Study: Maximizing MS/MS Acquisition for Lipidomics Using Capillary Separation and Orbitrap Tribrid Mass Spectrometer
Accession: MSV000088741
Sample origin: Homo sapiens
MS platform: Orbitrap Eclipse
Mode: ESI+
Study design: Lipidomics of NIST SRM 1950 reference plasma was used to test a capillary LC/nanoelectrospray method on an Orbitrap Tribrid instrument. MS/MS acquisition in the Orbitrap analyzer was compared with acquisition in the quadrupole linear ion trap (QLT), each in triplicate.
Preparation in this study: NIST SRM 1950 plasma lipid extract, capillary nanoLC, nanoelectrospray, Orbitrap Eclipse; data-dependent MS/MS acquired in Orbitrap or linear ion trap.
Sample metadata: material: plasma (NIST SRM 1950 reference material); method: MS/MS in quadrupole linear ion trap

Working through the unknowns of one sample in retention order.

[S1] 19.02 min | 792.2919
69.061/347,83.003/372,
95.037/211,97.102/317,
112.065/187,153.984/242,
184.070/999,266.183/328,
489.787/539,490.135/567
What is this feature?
No confident formula. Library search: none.

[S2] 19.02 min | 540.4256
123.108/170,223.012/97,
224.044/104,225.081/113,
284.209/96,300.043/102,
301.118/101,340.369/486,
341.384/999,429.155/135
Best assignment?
Composition C31H58NO6+; not identified further. This scan alone may not settle the call.

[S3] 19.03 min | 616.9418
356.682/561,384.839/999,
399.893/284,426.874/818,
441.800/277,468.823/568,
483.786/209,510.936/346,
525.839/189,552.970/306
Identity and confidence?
Reads as inorganic or metal-containing ion. Estimated probability 0.65.

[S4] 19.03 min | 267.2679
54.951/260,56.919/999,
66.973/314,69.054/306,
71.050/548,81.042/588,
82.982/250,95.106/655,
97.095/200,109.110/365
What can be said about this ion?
Composition C18H35O+; not identified further. This scan alone may not settle the call. Much of the strong signal is not assigned to this ion.

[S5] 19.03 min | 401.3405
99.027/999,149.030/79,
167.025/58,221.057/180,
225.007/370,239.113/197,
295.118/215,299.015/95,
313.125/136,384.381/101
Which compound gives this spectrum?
Tentative composition C27H45O2+. This scan alone may not settle the call. Much of the strong signal is not assigned to this ion.

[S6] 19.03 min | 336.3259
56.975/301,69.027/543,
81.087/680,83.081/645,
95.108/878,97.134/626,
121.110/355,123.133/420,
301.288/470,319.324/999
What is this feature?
Tentative composition C22H42NO+. Much of the strong signal is not assigned to this ion.

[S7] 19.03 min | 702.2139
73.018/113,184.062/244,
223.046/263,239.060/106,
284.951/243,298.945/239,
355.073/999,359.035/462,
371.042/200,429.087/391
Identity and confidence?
Reads as siloxane background ion. This scan alone may not settle the call. Estimated probability 0.93.

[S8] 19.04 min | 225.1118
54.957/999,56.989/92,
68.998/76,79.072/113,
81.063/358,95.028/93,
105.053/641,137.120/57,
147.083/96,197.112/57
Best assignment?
Composition C12H17O4+; not identified further. This scan alone may not settle the call.

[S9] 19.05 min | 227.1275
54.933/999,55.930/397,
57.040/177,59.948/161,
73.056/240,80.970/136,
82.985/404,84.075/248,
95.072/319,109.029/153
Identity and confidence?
Composition C12H19O4+; not identified further. This scan alone may not settle the call. Much of the strong signal is not assigned to this ion.

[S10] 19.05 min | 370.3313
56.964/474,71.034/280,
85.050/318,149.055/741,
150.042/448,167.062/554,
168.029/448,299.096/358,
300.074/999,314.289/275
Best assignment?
Tentative composition C22H44NO3+.

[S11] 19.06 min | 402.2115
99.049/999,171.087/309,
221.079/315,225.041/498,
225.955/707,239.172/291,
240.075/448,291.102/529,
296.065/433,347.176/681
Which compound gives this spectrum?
Reads as siloxane background ion. This scan alone may not settle the call. Estimated probability 0.93.

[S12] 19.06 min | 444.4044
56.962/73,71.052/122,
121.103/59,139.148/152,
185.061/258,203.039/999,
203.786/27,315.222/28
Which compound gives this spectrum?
Tentative composition C26H54NO4+. Much of the strong signal is not assigned to this ion.

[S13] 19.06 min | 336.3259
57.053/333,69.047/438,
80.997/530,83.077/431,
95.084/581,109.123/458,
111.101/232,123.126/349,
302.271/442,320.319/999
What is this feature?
Composition C22H42NO+; not identified further. This scan alone may not settle the call. Much of the strong signal is not assigned to this ion.

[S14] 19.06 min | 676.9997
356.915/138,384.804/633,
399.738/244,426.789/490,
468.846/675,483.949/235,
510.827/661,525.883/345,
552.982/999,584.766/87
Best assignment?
Reads as inorganic or metal-containing ion. Estimated probability 0.65.

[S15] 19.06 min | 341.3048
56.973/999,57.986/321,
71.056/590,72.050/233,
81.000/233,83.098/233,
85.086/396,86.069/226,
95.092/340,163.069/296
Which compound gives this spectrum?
Composition C21H41O3+; not identified further. This scan alone may not settle the call. Much of the strong signal is not assigned to this ion.

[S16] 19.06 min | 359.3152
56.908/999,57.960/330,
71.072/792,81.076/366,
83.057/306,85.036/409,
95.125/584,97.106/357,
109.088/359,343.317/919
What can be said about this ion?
Composition C21H43O4+; not identified further. This scan alone may not settle the call. Much of the strong signal is not assigned to this ion.

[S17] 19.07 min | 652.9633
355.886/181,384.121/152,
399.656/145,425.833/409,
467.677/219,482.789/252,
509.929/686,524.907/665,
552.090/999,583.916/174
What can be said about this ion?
Reads as inorganic or metal-containing ion. Estimated probability 0.65.

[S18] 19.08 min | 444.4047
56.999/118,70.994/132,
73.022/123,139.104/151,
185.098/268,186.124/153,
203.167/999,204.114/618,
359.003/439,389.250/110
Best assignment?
Tentative composition C26H54NO4+.

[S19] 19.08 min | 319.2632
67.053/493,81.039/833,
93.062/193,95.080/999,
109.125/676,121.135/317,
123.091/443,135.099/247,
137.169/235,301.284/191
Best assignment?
Tentative composition C21H35O2+. Much of the strong signal is not assigned to this ion.

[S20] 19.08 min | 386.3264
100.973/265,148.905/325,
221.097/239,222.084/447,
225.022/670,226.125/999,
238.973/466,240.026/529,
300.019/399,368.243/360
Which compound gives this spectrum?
Tentative composition C22H44NO4+. Much of the strong signal is not assigned to this ion.

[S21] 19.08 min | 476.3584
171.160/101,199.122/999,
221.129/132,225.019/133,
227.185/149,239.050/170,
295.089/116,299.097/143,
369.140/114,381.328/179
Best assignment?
No confident formula. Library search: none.

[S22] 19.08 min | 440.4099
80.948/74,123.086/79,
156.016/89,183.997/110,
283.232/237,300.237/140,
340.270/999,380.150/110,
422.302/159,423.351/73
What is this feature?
Tentative composition C27H54NO3+. This scan alone may not settle the call.

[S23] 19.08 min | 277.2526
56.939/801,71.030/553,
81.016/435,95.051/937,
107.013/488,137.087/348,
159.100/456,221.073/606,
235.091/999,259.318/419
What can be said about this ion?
Tentative composition C19H33O+. Much of the strong signal is not assigned to this ion.

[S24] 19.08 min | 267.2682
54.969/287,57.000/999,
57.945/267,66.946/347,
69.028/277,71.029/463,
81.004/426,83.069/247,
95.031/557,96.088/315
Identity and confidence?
Composition C18H35O+; not identified further. This scan alone may not settle the call. Much of the strong signal is not assigned to this ion.

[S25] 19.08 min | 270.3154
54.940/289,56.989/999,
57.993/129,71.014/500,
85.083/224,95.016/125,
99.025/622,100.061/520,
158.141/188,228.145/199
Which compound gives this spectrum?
Tentative composition C18H40N+. Much of the strong signal is not assigned to this ion.

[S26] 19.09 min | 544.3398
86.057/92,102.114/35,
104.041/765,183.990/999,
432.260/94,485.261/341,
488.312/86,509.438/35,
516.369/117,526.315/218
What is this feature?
Tentative composition C28H51NO7P+. This scan alone may not settle the call. Much of the strong signal is not assigned to this ion.

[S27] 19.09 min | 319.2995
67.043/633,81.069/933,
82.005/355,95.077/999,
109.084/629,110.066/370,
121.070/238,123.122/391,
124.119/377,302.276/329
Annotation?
Composition C22H39O+; not identified further. This scan alone may not settle the call. Much of the strong signal is not assigned to this ion.

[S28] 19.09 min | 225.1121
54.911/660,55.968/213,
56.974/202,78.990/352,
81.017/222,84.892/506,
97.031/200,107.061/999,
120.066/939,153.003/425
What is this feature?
Composition C12H17O4+; not identified further. This scan alone may not settle the call. Much of the strong signal is not assigned to this ion.

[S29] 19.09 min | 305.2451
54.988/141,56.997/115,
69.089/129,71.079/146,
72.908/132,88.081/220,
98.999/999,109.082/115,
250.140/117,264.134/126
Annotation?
No confident formula. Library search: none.

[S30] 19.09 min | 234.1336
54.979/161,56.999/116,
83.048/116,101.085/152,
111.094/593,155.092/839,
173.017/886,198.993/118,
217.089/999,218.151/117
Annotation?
Tentative composition C10H20NO5+.

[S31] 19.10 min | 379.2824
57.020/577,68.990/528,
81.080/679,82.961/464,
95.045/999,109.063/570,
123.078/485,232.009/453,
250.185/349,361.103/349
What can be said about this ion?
Tentative composition C21H40NaO4+. Another ion of the same compound would help confirm this.

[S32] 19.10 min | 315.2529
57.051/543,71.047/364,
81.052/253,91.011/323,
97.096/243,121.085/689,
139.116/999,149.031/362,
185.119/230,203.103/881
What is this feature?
Tentative composition C18H35O4+. Much of the strong signal is not assigned to this ion.

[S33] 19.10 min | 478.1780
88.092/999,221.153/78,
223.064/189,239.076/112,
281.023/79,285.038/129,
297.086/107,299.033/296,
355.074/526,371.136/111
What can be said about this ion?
Reads as siloxane background ion. This scan alone may not settle the call. Estimated probability 0.93.

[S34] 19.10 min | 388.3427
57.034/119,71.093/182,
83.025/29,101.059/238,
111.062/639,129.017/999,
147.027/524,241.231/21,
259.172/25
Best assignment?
Composition C22H46NO4+; not identified further. This scan alone may not settle the call.
